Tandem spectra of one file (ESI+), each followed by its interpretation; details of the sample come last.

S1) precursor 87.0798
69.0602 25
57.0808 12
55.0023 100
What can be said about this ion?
Tentative composition C5H11O+. A better scan would help confirm this. Some main peaks are unassigned, so the spectrum may be mixed. tR 13.5 min.

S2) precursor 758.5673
635.6860 4
576.5212 11
575.5660 22
521.3636 8 C27H54O7P+
520.3469 17
504.3683 5
503.3643 24
502.3801 72
498.4323 4
497.3983 29 C26H58O6P+
496.3846 100
479.4146 11
478.4210 40
What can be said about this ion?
Tentative composition C42H81NO8P+. A better scan would help confirm this. Confidence 0.85. tR 13.5 min.

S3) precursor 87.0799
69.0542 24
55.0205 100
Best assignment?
Tentative composition C5H11O+. Some main peaks are unassigned, so the spectrum may be mixed. tR 13.5 min.

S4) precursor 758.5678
635.6454 3
576.5556 11 C41H70N+ (CH11O8P lost)
575.5657 25
521.3627 8
520.3565 20
504.3745 6
503.3552 24
502.3647 73 C27H53NO5P+
498.3566 4 C24H53NO7P+
497.3826 30
496.3809 100
479.3751 12 C29H51O5+
478.3897 38 C29H52NO4+
Which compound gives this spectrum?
Tentative composition C42H81NO8P+. A better scan would help confirm this. Confidence 0.83. tR 13.5 min.

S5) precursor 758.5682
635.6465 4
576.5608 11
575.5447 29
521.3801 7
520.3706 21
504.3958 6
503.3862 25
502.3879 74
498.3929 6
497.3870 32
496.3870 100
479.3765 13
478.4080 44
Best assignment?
Tentative composition C42H81NO8P+. A better scan would help confirm this. tR 13.5 min.

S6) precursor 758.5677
577.5967 3
576.5663 10
575.5770 29 C39H75O2+ (C3H6NO6P lost)
521.3713 6
520.3923 16
504.4113 6
503.4073 27 C32H55O4+
502.4167 80
498.3942 5 C25H57NO6P+
497.4066 33
496.4026 100 C29H54NO5+
479.4170 13
478.4180 40
What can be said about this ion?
Likely the lipid PC 34:2 (C42H80NO8P, [M+H]+). A better scan would help confirm this. Confidence 0.82. tR 13.6 min.

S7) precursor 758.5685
635.5406 3
576.5087 10
575.5020 25 C37H67O4+ (C5H14NO4P lost)
521.2969 8
520.2850 21
504.2955 5
503.3055 26
502.3245 80 C26H49NO6P+
498.3256 5
497.3478 33
496.3411 100 C24H51NO7P+
479.3432 13
478.3261 41 C24H49NO6P+
Annotation?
Tentative composition C42H81NO8P+. A better scan would help confirm this. Confidence 0.65. tR 13.6 min.

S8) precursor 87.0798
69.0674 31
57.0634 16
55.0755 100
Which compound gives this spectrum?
Tentative composition C5H11O+. A better scan would help confirm this. Some main peaks are unassigned, so the spectrum may be mixed. tR 13.6 min.

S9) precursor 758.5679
635.5601 5 C40H75O5+ (C2H6NO3P lost)
577.5919 3
576.5486 9
575.5297 23
521.3190 6 C26H50O8P+
520.3349 20 C26H51NO7P+
504.3351 6
503.3366 24
502.3707 73
498.3808 7
497.3537 28
496.3672 100
479.3991 12
478.3917 44 C29H52NO4+
Identity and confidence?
Tentative composition C42H81NO8P+. A better scan would help confirm this. Confidence 0.75. tR 13.6 min.

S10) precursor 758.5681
576.5512 11
575.5482 23 C35H76O3P+ (C7H5NO5 lost)
521.3668 7
520.3577 19
504.3398 6
503.3536 26
502.3504 72 C23H53NO8P+
498.3981 5
497.3829 35
496.3895 100 C29H55NO3P+
479.4020 11
478.4128 38
What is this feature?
A weak lead: PC 34:2, C42H80NO8P, [M+H]+. A better scan would help confirm this. Confidence 0.54. tR 13.6 min.

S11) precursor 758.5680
698.6199 3
635.6230 4
576.5795 12
575.5992 25
521.4059 7
520.3987 20 C31H54NO5+
504.3798 5 C27H55NO5P+
503.4025 25
502.4019 76 C28H57NO4P+
498.4283 6
497.4044 28
496.4186 100
479.3896 10
478.4032 38 C26H57NO4P+
What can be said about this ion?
Tentative composition C42H81NO8P+. A better scan would help confirm this. Confidence 0.78. tR 13.6 min.

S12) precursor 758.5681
635.5303 4
577.4332 3
576.5003 10 C36H66NO4+ (C6H15O4P lost)
575.5148 24
521.3399 7
520.3423 18 C26H51NO7P+
519.2887 4
504.3466 5 C26H51NO6P+
503.3625 24
502.3606 72 C27H53NO5P+
498.3104 4
497.3680 30
496.3746 100 C25H55NO6P+
479.3730 12 C29H51O5+
478.3663 43 C25H53NO5P+
Identity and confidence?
Tentative composition C42H81NO8P+. Confidence 0.79. tR 13.6 min.

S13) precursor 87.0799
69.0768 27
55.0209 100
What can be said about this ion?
Tentative composition C5H11O+. A better scan would help confirm this. Some main peaks are unassigned, so the spectrum may be mixed. tR 13.6 min.

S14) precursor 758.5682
576.5768 10
575.5686 22
521.4009 7
520.3712 19 C27H55NO6P+
504.3761 6
503.3890 25
502.3882 74
498.3946 4
497.4175 29 C30H57O5+
496.3884 100
479.4206 10 C27H60O4P+
478.4132 37
Identity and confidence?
Tentative composition C42H81NO8P+. A better scan would help confirm this. Confidence 0.78. tR 13.7 min.

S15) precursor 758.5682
635.6389 4
577.4890 3
576.5011 11
575.4977 25
521.3373 6
520.3376 18 C26H51NO7P+
519.2805 3
504.3071 6 C25H47NO7P+
503.3484 20 C27H52O6P+
502.3512 77 C23H53NO8P+
498.3776 4
497.3349 32
496.3283 100
479.3552 12
478.3660 39 C25H53NO5P+
Best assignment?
Tentative composition C42H81NO8P+. A better scan would help confirm this. Confidence 0.74. tR 13.7 min.

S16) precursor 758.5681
700.5331 3
635.5667 3
576.5298 10
575.5096 27
521.3221 8 C26H50O8P+
520.3118 22
504.3051 5 C25H47NO7P+
503.3405 24
502.3326 75
498.3282 5
497.3365 32
496.3323 100
479.3632 10 C29H52O3P+
478.3653 40 C25H53NO5P+
Identity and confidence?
Tentative composition C42H81NO8P+. This spectrum alone may not be enough to confirm it. Confidence 0.63. tR 13.7 min.

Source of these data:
Source: Homo sapiens
MS platform: LTQ Orbitrap Velos (Thermo Scientific)
Run details: material: maternal plasma
Title: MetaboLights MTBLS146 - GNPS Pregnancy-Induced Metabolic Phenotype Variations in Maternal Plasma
Keywords: Homo sapiens
Accession: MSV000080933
